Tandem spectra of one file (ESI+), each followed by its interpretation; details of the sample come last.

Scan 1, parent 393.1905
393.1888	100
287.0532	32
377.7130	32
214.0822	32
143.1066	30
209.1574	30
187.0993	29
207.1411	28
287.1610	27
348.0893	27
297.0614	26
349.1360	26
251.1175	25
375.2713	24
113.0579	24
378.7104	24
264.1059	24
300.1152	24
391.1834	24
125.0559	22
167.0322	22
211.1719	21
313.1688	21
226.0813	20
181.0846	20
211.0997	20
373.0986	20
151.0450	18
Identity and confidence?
Ion formula probably C19H30NaO7+. Another ion of the same compound would help confirm this. Some main peaks are unassigned, so the spectrum may be mixed. Eluted at 186 s.

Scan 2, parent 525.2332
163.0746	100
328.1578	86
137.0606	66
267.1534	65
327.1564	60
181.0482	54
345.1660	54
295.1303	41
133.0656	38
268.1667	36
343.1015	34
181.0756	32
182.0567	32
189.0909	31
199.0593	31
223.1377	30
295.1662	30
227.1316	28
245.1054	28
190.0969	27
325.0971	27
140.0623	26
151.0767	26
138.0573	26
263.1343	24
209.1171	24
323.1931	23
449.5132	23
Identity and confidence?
Ion formula probably C26H37O11+. Another ion of the same compound would help confirm this. Some main peaks are unassigned, so the spectrum may be mixed. Eluted at 184 s.

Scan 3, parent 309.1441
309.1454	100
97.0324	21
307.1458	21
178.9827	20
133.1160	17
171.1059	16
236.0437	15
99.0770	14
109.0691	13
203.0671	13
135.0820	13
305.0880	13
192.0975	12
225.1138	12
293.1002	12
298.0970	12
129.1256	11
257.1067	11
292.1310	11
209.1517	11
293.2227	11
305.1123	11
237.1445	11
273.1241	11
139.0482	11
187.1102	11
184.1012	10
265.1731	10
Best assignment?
No formula scored well. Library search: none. Eluted at 185 s.

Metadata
Organism: Homo sapiens
Instrument: maXis
Study design: Skin swabs from a single volunteer were collected at psoriasis lesions and at nearby healthy skin to compare skin metabolites. The design is a pilot observational comparison of lesional versus healthy skin, with blanks and empty swabs.
Clinical group: healthy
Method: C18 reverse phase, ESI positive, maXis
Material: skin swab
Extract: ethanol-water (1:1)
Dataset: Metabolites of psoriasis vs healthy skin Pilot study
